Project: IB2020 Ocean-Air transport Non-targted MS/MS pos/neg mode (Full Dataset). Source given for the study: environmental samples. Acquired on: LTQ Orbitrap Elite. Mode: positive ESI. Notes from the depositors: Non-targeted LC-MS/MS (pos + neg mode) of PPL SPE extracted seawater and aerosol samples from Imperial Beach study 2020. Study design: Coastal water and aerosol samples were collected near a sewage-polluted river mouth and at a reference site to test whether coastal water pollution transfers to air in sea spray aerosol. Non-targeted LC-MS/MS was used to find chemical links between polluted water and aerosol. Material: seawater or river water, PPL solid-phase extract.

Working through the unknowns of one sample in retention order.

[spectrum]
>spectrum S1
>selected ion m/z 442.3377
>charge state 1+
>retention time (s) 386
118.0856, 100;
117.0540, 56 C5H9O3+;
117.0903, 54 C6H13O2+;
115.0748, 50 C6H11O2+;
101.0592, 39 C5H9O2+;
132.1011, 38;
131.0699, 36 C6H11O3+;
424.3086, 35;
59.0493, 33 C3H7O+;
326.2316, 26 C18H32NO4+;
366.2614, 23;
158.1177, 21 C8H16NO2+;
165.1272, 19 C11H17O+;
100.0755, 18;
147.1168, 18 C11H15+;
175.1331, 15 C9H19O3+;
393.2284, 14;
275.2017, 13;
136.0621, 13;
252.1962, 12;
121.1014, 11 C9H13+;
73.0647, 10 C4H9O+;
432.0003, 9;
406.2968, 7;
111.0804, 7 C7H11O+;
375.2139, 7
ID: Composition C21H48NO8+; not identified further. A better scan would help confirm this.

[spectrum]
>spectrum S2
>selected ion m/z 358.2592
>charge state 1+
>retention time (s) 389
137.1319, 100 C10H17+;
155.1425, 97 C10H19O+;
95.0851, 39 C7H11+;
81.0693, 29 C6H9+;
299.1845, 24 C16H27O5+;
144.1019, 11 C7H14NO2+;
145.0492, 10 C6H9O4+;
85.0278, 8 C4H5O2+
ID: Ion C19H36NO5+, likely [M+H]+ of C19H35NO5; structure open.

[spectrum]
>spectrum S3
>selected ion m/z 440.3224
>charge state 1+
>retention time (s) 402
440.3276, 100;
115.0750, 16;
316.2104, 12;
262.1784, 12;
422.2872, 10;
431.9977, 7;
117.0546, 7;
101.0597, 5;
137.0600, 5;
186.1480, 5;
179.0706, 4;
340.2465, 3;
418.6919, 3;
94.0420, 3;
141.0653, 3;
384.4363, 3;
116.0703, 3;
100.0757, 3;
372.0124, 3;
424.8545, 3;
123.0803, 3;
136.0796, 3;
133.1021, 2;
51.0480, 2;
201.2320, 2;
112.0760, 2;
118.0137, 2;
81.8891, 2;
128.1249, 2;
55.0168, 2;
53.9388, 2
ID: Small ions: 141.0653 C6H9N2O2+, 123.0803 C8H11O+, 117.0546 C5H9O3+, 116.0703 C5H10NO2+, 115.0750 C6H11O2+, 101.0597 C5H9O2+, 100.0757 C5H10NO+. Formula: undetermined. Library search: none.

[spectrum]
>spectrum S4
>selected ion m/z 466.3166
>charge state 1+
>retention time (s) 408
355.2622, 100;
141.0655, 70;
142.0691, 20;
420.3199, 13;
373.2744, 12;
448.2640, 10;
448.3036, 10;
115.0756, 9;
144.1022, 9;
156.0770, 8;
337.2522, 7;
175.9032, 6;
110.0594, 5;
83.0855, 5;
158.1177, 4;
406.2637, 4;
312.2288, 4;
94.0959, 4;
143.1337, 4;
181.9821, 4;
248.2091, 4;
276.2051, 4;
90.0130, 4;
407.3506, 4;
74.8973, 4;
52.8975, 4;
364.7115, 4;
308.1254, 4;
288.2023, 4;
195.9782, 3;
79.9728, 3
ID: Small ions: 141.0655 C6H9N2O2+, 110.0594 C6H8NO+. Formula: undetermined. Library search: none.

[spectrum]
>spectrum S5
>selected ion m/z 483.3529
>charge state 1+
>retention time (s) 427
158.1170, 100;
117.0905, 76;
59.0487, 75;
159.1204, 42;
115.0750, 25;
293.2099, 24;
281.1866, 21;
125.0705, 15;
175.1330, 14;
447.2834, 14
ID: Tentative composition C24H51O9+.

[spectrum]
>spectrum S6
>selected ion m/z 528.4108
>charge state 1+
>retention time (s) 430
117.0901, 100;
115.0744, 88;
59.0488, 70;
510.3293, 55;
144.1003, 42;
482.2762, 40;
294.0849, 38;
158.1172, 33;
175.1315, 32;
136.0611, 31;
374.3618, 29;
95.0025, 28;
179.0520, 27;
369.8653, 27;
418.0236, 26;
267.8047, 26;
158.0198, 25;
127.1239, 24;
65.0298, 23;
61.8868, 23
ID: Composition C26H58NO9+; not identified further. A better scan would help confirm this.

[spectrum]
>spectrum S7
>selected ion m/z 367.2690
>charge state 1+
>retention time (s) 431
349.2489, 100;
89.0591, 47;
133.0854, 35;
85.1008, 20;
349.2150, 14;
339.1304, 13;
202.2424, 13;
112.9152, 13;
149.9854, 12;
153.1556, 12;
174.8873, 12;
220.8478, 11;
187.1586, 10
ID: Tentative composition C18H39O7+. A better scan would help confirm this.

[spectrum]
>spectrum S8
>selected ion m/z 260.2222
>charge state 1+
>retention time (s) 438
106.0858, 100 C4H12NO2+ from *N(CCO)CCO;
88.0752, 84 C4H10NO+;
199.1689, 61 C12H23O2+;
260.2216, 31 C14H30NO3+ (precursor);
200.1722, 5;
242.2112, 5 C14H28NO2+;
70.0648, 4 C4H8N+;
107.0891, 3
ID: [M+H]+ of C14H29NO3, probably N,N-bis(2-hydroxyethyl)decanamide, CCCCCCCCCC(=O)N(CCO)CCO.
Ranked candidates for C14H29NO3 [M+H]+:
  N,N-bis(2-hydroxyethyl)decanamide, CCCCCCCCCC(=O)N(CCO)CCO: 0.77
  none of these: 0.23

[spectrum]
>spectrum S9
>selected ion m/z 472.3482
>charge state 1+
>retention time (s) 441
89.0592, 100 C4H9O2+;
133.0854, 82 C6H13O3+;
85.1007, 41 C6H13+;
177.1115, 23 C8H17O4+;
173.1530, 17 C10H21O2+;
129.1270, 10 C8H17O+;
117.0906, 8 C6H13O2+;
107.0697, 7 C4H11O3+;
217.1797, 6 C12H25O3+;
73.0645, 5 C4H9O+;
174.1117, 5 C8H16NO3+;
87.0434, 4 C4H7O2+;
69.0696, 4
ID: Tentatively CCCCCCOCCOCCOCCOCCOCCOCCOCCOCCO (C22H46O9, [M+NH4]+).
Ranked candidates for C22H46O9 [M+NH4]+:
  CCCCCCOCCOCCOCCOCCOCCOCCOCCOCCO: 0.59
  CCC(C)CCOCCOCCOCCOCCOCCOCCOCCOCCO: 0.08
  none of these: 0.33

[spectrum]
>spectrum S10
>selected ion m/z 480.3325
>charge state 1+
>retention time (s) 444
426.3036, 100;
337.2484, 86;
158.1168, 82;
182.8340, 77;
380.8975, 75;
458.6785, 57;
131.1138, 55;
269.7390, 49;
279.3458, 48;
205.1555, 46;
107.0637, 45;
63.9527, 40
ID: Tentative composition C27H46NO6+.

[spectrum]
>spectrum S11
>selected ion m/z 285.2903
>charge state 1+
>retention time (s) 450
240.2317, 100 C15H30NO+;
285.2894, 83 C17H37N2O+ (precursor);
241.2349, 15
ID: Ion C17H37N2O+, likely [M+H]+ of C17H36N2O; structure open.
Ranked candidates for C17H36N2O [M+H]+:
  N-[3-(Dimethylamino)propyl]dodecanamide, CCCCCCCCCCCC(=O)NCCCN(C)C: 0.40
  N-[2-(dimethylamino)ethyl]tridecanamide, CCCCCCCCCCCCC(=O)NCCN(C)C: 0.06
  N-[3-(ethylamino)propyl]dodecanamide, CCCCCCCCCCCC(=O)NCCCNCC: 0.05
  none of these: 0.49

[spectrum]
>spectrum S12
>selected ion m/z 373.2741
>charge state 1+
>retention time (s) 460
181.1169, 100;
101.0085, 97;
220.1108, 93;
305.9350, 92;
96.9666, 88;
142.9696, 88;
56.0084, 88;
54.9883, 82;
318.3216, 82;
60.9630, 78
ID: Tentative composition C24H37O3+. A better scan would help confirm this.

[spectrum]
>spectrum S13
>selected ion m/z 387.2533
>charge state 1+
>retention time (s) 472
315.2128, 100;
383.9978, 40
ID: Composition C24H35O4+; not identified further. A better scan would help confirm this.

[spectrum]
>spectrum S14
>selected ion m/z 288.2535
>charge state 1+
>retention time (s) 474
88.0752, 100 C4H10NO+;
227.2001, 69 C14H27O2+;
288.2551, 36 C16H34NO3+ (precursor);
106.0858, 28 C4H12NO2+;
228.2034, 13;
89.0784, 5;
70.0647, 4 C4H8N+;
271.1688, 4
ID: [M+H]+ of C16H33NO3; a weak lead is Lauryl diethanolamide, CCCCCCCCCCCC(=O)N(CCO)CCO or something close to it. Class: Fatty Acyls.
Ranked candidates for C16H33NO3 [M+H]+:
  Lauryl diethanolamide, CCCCCCCCCCCC(=O)N(CCO)CCO: 0.61
  2-(2-hydroxyethylamino)ethyl dodecanoate, CCCCCCCCCCCC(=O)OCCNCCO: 0.06
  none of these: 0.33

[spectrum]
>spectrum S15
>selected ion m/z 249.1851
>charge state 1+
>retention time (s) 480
249.1837, 100 C16H25O2+ (precursor);
231.1736, 68 C16H23O+;
121.1006, 9 C9H13+;
161.0956, 8 C11H13O+;
189.1269, 8 C13H17O+;
217.1215, 7;
189.1631, 7 C14H21+;
175.1112, 7 C12H15O+;
231.1421, 6;
213.1631, 5 C16H21+;
133.1006, 5 C10H13+;
175.1476, 4 C13H19+;
135.1164, 4 C10H15+;
147.1163, 4 C11H15+;
171.1163, 4 C13H15+;
217.1581, 4 C15H21O+;
191.1422, 3 C13H19O+;
203.1425, 3 C14H19O+;
107.0866, 3;
175.0573, 3;
119.0867, 3;
189.0738, 3;
173.1320, 2;
157.1007, 2;
161.1318, 2
ID: Ion C16H25O2+, likely [M+H]+ of C16H24O2; structure open.
Ranked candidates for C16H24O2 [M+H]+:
  CC1=C2CC3CC(CO)C(C)C2(CC1=O)C3(C)C: 0.07
  CCC12CCC3=C(C)C(=O)CCC3C1CCC2O: 0.03
  C=C1CC2(C)CC3C(C(C)(C)O)CC(C)(C2=O)C13: 0.03
  none of these: 0.87

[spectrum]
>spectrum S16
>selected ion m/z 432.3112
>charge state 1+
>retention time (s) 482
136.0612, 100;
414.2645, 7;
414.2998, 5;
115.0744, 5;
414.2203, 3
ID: Small ions: 136.0612 C5H6N5+, 115.0744 C6H11O2+. Formula: undetermined. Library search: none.
